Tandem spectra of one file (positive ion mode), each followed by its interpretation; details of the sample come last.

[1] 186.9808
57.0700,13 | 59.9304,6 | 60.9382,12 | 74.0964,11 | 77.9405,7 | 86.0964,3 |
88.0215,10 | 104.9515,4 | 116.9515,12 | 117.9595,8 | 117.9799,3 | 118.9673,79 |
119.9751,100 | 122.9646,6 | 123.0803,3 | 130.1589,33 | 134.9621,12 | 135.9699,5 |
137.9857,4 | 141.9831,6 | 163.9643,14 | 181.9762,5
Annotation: Likely inorganic or metal-containing ion. (p = 0.80). It comes off at 7.8 min.

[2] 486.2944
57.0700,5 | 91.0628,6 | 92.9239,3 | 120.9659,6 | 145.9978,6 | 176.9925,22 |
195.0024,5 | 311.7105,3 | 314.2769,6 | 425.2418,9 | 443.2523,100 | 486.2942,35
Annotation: Likely the lipid LPE O-18:2 (C23H46NO6P, [M+Na]+). (p = 0.89). It comes off at 7.9 min.
Peak assignments: 57.0700 C4H9+ | 145.9978 C2H6NNaO3P+ | 176.9925 C3H7NaO5P+ | 195.0024 C3H9NaO6P+ | 425.2418 C21H39NaO5P+ (loss of C2H7NO) | 443.2523 C21H41NaO6P+ (loss of C2H5N) | 486.2942 C23H46NNaO6P+ precursor

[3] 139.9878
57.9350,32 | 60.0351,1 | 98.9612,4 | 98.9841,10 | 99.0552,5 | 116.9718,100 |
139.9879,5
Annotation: Likely inorganic or metal-containing ion. A better scan would help confirm this. (p = 0.78). It comes off at 7.9 min.

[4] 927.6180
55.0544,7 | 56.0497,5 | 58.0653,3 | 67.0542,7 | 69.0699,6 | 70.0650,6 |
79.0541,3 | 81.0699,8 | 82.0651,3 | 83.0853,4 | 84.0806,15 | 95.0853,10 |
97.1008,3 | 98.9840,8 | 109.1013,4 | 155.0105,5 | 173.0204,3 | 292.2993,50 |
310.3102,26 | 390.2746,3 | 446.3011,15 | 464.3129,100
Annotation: Tentative composition C46H93N2O12P2+. (p = 0.53). It comes off at 7.9 min.
Peak assignments: 55.0544 C4H7+ | 56.0497 C3H6N+ | 67.0542 C5H7+ | 69.0699 C5H9+ | 70.0650 C4H8N+ | 81.0699 C6H9+ | 83.0853 C6H11+ | 84.0806 C5H10N+ | 95.0853 C7H11+ | 98.9840 H4O4P+ | 109.1013 C8H13+ | 155.0105 C3H8O5P+ | 292.2993 C20H38N+ | 310.3102 C20H40NO+ | 446.3011 C23H45NO5P+ | 464.3129 C23H47NO6P+

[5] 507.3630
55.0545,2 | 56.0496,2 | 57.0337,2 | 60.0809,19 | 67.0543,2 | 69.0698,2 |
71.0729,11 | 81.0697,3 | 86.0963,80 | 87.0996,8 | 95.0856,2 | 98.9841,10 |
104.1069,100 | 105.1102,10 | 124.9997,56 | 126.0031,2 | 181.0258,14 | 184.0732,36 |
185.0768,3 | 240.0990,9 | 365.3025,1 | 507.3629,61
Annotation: Likely the lipid LPC O-18:2 (C26H52NO6P, [M+H]+). What was isolated is the M+1 isotope of that ion. (p = 0.84). It comes off at 7.9 min.

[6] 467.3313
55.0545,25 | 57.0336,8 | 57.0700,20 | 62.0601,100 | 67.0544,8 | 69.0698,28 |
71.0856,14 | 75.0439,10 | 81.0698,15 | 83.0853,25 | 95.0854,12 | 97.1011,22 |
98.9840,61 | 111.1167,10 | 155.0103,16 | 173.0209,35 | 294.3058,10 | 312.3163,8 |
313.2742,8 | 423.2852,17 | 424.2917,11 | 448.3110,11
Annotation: A weak lead: LPE O-18:1, C23H48NO6P, [M+H]+. What was isolated is the M+1 isotope of that ion. (p = 0.66). It comes off at 7.9 min.

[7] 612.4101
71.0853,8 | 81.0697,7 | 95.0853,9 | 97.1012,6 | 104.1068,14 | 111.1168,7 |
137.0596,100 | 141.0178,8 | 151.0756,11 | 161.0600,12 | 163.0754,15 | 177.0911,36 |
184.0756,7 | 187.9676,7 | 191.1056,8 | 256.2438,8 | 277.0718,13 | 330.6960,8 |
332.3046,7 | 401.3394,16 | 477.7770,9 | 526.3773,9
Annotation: C33H58NO9+; most likely C33H54O9 as [M+NH4]+. No structure assigned. Class: Prenol lipids. (p = 0.88). It comes off at 7.9 min.
Peak assignments: 71.0853 C5H11+ | 81.0697 C6H9+ | 95.0853 C7H11+ | 97.1012 C7H13+ | 111.1168 C8H15+ | 137.0596 C8H9O2+ | 141.0178 C6H5O4+ | 151.0756 C9H11O2+ | 161.0600 C10H9O2+ | 163.0754 C10H11O2+ | 177.0911 C11H13O2+ | 184.0756 C12H10NO+ | 191.1056 C12H15O2+

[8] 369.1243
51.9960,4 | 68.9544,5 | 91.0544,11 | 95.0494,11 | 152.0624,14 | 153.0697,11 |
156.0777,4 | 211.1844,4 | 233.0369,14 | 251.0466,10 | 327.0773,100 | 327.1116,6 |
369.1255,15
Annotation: Tentatively diphenyl (4-propan-2-ylphenyl) phosphate, CC(C)c1ccc(OP(=O)(Oc2ccccc2)Oc2ccccc2)cc1 or a related isomer (C21H21O4P, [M+H]+). Class: Organic phosphoric acids and derivatives. (p = 0.51). It comes off at 7.9 min.
Chance of each structure for C21H21O4P [M+H]+: 2-Isopropylphenyl diphenyl phosphate, CC(C)c1ccccc1OP(=O)(Oc1ccccc1)Oc1ccccc1 30% | diphenyl (4-propan-2-ylphenyl) phosphate, CC(C)c1ccc(OP(=O)(Oc2ccccc2)Oc2ccccc2)cc1 19% | diphenyl (3-propan-2-ylphenyl) phosphate, CC(C)c1cccc(OP(=O)(Oc2ccccc2)Oc2ccccc2)c1 3% | other 48%
Peak assignments: 91.0544 C7H7+ | 95.0494 C6H7O+ | 152.0624 C12H8+• | 153.0697 C12H9+ | 233.0369 C12H10O3P+ | 251.0466 C12H12O4P+ | 327.0773 C18H16O4P+ (loss of C3H6) | 369.1255 C21H22O4P+ precursor

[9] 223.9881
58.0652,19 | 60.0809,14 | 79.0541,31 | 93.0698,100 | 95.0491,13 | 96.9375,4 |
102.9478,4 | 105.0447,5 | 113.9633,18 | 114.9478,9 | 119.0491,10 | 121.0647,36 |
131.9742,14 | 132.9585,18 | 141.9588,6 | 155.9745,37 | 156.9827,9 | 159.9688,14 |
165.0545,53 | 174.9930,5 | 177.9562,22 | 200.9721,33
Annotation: Likely inorganic or metal-containing ion. A better scan would help confirm this. (p = 0.78). It comes off at 8.0 min.

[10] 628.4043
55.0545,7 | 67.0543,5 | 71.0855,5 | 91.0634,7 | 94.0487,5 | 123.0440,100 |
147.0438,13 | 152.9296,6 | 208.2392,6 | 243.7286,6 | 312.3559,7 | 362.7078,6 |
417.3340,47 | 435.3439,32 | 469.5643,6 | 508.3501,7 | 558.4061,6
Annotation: C33H58NO10+; most likely C33H54O10 as [M+NH4]+. No structure assigned. A better scan would help confirm this. (p = 0.88). It comes off at 8.0 min.
Chance of each structure for C33H54O10 [M+NH4]+: O=C(O)CCCCCCCCCCCCCCCCCCCCc1cc(O)cc(OC2OC(C(=O)O)C(O)C(O)C2O)c1 (in silico) 14% | other 86%
Peak assignments: 55.0545 C4H7+ | 67.0543 C5H7+ | 71.0855 C5H11+ | 123.0440 C7H7O2+ | 147.0438 C9H7O2+

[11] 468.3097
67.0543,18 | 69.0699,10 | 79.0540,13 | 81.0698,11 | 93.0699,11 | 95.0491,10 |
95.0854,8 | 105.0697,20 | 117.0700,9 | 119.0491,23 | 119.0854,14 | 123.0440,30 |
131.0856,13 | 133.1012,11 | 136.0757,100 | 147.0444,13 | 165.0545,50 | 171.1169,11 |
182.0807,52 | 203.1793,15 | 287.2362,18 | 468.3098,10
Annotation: A weak lead: FA 20:4 amide of tyrosine, C29H41NO4, [M+H]+. (p = 0.65). It comes off at 8.0 min.
Peak assignments: 67.0543 C5H7+ | 69.0699 C5H9+ | 79.0540 C6H7+ | 81.0698 C6H9+ | 93.0699 C7H9+ | 95.0491 C6H7O+ | 95.0854 C7H11+ | 105.0697 C8H9+ | 117.0700 C9H9+ | 119.0491 C8H7O+ | 119.0854 C9H11+ | 123.0440 C7H7O2+ | 131.0856 C10H11+ | 133.1012 C10H13+ | 136.0757 C8H10NO+ | 147.0444 C9H7O2+ | 165.0545 C9H9O3+ | 171.1169 C13H15+ | 182.0807 C9H12NO3+ | 203.1793 C15H23+ | 287.2362 C20H31O+ | 468.3098 C29H42NO4+ precursor

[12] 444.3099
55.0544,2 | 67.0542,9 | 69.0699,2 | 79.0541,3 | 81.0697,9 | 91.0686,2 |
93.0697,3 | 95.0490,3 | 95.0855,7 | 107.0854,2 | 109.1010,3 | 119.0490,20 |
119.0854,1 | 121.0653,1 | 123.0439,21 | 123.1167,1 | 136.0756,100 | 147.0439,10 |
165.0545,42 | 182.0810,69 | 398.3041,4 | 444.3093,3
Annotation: A weak lead: FA 18:2 amide of tyrosine, C27H41NO4, [M+H]+. (p = 0.60). It comes off at 8.0 min.
Peak assignments: 67.0542 C5H7+ | 81.0697 C6H9+ | 95.0855 C7H11+ | 119.0490 C8H7O+ | 123.0439 C7H7O2+ | 136.0756 C8H10NO+ | 147.0439 C9H7O2+ | 165.0545 C9H9O3+ | 182.0810 C9H12NO3+ | 444.3093 C27H42NO4+ precursor

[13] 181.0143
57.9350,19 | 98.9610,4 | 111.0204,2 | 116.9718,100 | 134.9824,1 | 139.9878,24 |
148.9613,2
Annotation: Likely inorganic or metal-containing ion. (p = 0.80). It comes off at 8.1 min.

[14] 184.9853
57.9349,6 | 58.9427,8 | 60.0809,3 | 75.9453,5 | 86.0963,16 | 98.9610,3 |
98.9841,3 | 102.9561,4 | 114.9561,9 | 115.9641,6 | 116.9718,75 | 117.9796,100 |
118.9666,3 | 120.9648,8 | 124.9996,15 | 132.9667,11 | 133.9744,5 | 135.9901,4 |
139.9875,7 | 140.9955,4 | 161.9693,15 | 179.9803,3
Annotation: Likely inorganic or metal-containing ion. (p = 0.80). It comes off at 8.1 min.

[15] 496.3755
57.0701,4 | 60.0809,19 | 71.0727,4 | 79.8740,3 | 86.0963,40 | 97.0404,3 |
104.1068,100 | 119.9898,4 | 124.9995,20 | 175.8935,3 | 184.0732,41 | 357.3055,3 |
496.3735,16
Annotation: A weak lead: LPC O-17:0, C25H54NO6P, [M+H]+. (p = 0.67). It comes off at 8.1 min.
Peak assignments: 60.0809 C3H10N+ | 86.0963 C5H12N+ | 104.1068 C5H14NO+ | 124.9995 C2H6O4P+ | 184.0732 C5H15NO4P+ | 496.3735 C25H55NO6P+ precursor

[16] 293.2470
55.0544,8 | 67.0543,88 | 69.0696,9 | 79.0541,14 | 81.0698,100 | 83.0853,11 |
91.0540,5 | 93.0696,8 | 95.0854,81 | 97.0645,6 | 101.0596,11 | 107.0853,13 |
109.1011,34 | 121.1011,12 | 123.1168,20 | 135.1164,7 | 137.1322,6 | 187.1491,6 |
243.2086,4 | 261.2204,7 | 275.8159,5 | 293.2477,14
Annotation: A weak lead: FA 18:3 methyl ester, C19H32O2, [M+H]+. (p = 0.53). It comes off at 8.1 min.
Peak assignments: 55.0544 C4H7+ | 67.0543 C5H7+ | 69.0696 C5H9+ | 79.0541 C6H7+ | 81.0698 C6H9+ | 83.0853 C6H11+ | 91.0540 C7H7+ | 93.0696 C7H9+ | 95.0854 C7H11+ | 97.0645 C6H9O+ | 101.0596 C5H9O2+ | 107.0853 C8H11+ | 109.1011 C8H13+ | 121.1011 C9H13+ | 123.1168 C9H15+ | 135.1164 C10H15+ | 137.1322 C10H17+ | 261.2204 C18H29O+ (loss of CH4O) | 293.2477 C19H33O2+ precursor

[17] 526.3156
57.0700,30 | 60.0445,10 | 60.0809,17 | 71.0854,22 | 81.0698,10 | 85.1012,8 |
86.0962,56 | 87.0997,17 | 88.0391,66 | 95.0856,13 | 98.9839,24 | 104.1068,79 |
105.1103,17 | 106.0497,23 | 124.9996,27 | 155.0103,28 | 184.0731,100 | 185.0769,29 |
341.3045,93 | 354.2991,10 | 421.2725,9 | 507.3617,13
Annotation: A weak lead: LPS 18:0, C24H48NO9P, [M+H]+. (p = 0.66). It comes off at 8.1 min.
Peak assignments: 57.0700 C4H9+ | 60.0445 C2H6NO+ | 60.0809 C3H10N+ | 71.0854 C5H11+ | 81.0698 C6H9+ | 85.1012 C6H13+ | 86.0962 C5H12N+ | 88.0391 C3H6NO2+ | 95.0856 C7H11+ | 98.9839 H4O4P+ | 104.1068 C5H14NO+ | 106.0497 C3H8NO3+ | 124.9996 C2H6O4P+ | 155.0103 C3H8O5P+ | 184.0731 C5H15NO4P+ | 341.3045 C21H41O3+ | 354.2991 C21H40NO3+ | 421.2725 C21H42O6P+

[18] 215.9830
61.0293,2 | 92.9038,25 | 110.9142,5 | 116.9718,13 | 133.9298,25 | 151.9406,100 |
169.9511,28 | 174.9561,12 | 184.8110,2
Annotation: Likely inorganic or metal-containing ion. (p = 0.80). It comes off at 8.1 min.

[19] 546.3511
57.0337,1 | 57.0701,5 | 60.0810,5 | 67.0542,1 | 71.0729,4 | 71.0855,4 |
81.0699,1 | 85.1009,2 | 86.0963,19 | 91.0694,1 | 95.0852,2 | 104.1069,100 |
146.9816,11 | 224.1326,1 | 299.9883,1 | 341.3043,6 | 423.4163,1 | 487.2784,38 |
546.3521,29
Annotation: C26H54NNaO7P+; most likely C26H54NO7P as [M+Na]+. No structure assigned. (p = 0.98). It comes off at 8.2 min.
Peak assignments: 57.0701 C4H9+ | 60.0810 C3H10N+ | 86.0963 C5H12N+ | 104.1069 C5H14NO+ | 146.9816 C2H5NaO4P+ | 341.3043 C21H41O3+ | 487.2784 C23H45NaO7P+ (loss of C3H9N) | 546.3521 C26H54NNaO7P+ precursor

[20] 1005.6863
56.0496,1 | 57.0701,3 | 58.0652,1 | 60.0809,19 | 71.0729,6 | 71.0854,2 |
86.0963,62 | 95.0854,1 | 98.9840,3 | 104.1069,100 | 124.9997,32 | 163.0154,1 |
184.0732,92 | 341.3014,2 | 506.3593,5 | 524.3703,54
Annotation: Low-mass fragments fit 104.1069 C5H14NO+, 86.0963 C5H12N+, 60.0809 C3H10N+. Possible markers: 104.1069 (choline). It comes off at 8.2 min.

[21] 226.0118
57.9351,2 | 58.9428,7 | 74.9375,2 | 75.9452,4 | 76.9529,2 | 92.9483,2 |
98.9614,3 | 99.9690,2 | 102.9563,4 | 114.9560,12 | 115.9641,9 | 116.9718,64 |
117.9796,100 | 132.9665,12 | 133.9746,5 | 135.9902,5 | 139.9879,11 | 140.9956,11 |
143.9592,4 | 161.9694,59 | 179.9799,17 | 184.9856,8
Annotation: Likely inorganic or metal-containing ion. (p = 0.80). It comes off at 8.2 min.

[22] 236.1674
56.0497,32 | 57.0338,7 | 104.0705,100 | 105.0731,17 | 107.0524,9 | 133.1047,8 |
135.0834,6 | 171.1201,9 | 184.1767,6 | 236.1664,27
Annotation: Candidate ion formulas, none certain: C11H26NO2S+ (score 0.87, explains 93%). Top candidate: [M+H]+ of C11H25NO2S. If C11H26NO2S+: peaks explained: 171.1201 C10H19S+, 135.0834 C6H15OS+, 133.1047 C7H17S+, 107.0524 C4H11OS+, 104.0705 C4H10NO2+, 57.0338 C3H5O+, 56.0497 C3H6N+. It comes off at 8.2 min.

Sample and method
Species: Mus musculus
Mass spectrometer: Q Exactive
Preparation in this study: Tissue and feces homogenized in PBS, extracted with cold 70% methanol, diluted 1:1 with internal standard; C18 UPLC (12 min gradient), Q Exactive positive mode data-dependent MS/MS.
Extract: 70% methanol
Material: cecum
Project: BAAT knockout mouse metabolome
